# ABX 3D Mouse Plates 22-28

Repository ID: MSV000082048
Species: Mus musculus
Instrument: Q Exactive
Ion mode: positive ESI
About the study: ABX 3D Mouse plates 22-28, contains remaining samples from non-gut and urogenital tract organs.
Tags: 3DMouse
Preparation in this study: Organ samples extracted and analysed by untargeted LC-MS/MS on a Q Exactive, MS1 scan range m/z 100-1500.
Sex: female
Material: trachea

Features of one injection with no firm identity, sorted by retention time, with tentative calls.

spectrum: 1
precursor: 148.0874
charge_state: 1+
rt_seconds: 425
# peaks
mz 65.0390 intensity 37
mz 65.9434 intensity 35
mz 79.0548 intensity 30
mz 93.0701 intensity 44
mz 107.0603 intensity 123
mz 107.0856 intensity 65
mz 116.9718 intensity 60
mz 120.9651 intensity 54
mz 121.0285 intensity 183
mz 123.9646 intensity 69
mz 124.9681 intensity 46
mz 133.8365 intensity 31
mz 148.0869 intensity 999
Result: Composition C8H10N3+; not identified further. This scan alone may not settle the call.

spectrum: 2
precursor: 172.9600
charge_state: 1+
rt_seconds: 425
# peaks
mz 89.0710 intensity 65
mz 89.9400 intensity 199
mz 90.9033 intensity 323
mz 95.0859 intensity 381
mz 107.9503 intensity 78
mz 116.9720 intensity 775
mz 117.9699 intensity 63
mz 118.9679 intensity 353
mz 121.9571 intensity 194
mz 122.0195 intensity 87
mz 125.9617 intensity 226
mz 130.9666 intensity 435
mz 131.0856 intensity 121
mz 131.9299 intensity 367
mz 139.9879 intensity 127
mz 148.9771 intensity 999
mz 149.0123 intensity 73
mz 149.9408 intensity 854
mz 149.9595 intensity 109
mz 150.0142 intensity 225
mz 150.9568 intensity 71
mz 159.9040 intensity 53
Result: Reads as inorganic or metal-containing ion. (p = 0.80)

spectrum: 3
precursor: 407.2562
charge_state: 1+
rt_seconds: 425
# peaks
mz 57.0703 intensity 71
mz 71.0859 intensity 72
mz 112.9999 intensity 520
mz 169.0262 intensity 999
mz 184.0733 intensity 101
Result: C20H40O6P+; most likely C20H39O6P as [M+H]+. No structure assigned. (p = 0.81).
Chance of each structure: CCCCCCCCCCCCCCCC(=O)OCC1COP(=O)(OC)O1 as [M+H]+ (in silico): 16% | CCCCCCCCCCCCCCCC(=O)OCC(O)COP(=O)(O)OC as [M+H-H2O]+: 9% | not listed: 75%
Peak formulas, by exact mass: 169.0262 = C4H10O5P+ | 112.9999 = CH6O4P+ | 71.0859 = C5H11+ | 57.0703 = C4H9+

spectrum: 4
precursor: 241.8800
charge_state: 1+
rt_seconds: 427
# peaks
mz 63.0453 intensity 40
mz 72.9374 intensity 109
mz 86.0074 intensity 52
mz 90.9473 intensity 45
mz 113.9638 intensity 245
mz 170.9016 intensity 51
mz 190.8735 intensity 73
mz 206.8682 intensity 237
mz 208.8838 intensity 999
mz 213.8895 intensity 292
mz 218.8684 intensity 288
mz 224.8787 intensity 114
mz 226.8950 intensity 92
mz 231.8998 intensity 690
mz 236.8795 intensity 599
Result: Reads as inorganic or metal-containing ion. (p = 0.80)

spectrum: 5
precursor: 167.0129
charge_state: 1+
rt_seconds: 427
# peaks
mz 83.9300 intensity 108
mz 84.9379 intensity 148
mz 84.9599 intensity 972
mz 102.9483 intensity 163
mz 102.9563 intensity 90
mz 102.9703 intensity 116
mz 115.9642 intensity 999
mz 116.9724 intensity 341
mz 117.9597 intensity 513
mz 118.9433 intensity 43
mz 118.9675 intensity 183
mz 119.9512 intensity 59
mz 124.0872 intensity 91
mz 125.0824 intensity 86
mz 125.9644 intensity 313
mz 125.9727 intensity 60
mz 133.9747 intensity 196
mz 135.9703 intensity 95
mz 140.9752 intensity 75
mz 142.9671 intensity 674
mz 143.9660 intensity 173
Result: Reads as inorganic or metal-containing ion. (p = 0.80)

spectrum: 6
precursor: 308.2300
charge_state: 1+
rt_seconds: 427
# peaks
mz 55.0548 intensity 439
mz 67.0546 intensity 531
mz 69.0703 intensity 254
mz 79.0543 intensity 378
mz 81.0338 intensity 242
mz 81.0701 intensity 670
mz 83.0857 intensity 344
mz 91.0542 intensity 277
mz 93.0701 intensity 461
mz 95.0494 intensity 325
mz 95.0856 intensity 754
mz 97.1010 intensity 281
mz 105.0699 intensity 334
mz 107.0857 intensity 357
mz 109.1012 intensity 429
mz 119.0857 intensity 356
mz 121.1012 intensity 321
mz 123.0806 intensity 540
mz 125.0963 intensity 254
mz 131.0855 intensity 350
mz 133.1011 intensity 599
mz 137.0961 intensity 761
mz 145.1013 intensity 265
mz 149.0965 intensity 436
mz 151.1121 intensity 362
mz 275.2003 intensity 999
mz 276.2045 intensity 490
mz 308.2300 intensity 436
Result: Ion formula probably C19H31O3+. The selected precursor is its M+1 isotope peak. (p = 0.81)

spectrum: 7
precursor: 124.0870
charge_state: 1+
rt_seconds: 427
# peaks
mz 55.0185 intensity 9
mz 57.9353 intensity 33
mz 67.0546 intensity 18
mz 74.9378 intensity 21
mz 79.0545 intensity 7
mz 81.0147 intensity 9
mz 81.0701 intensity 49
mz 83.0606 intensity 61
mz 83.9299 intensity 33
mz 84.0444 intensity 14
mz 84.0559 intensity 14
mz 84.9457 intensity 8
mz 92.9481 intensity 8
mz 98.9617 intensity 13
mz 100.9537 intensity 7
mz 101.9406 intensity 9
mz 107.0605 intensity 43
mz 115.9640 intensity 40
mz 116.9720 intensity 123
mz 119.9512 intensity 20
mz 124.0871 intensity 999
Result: Composition C6H10N3+; not identified further.

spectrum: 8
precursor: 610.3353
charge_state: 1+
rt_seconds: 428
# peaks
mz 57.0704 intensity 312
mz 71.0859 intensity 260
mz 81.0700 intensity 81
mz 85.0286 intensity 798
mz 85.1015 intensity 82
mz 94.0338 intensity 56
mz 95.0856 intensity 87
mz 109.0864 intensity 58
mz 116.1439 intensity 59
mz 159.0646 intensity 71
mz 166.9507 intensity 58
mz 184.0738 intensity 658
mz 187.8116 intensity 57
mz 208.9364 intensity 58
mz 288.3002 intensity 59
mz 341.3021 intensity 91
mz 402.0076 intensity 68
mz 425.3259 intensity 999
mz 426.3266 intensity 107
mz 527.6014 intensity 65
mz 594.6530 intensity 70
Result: Tentatively the lipid PS 22:1;O (C28H52NO11P, [M+H]+). (p = 0.83).
Peak formulas, by exact mass: 425.3259 = C25H45O5+ | 184.0738 = C5H15NO4P+ | 159.0646 = C7H11O4+ | 116.1439 = C7H18N+ | 95.0856 = C7H11+ | 85.1015 = C6H13+ | 85.0286 = C4H5O2+ | 81.0700 = C6H9+ | 71.0859 = C5H11+ | 57.0704 = C4H9+
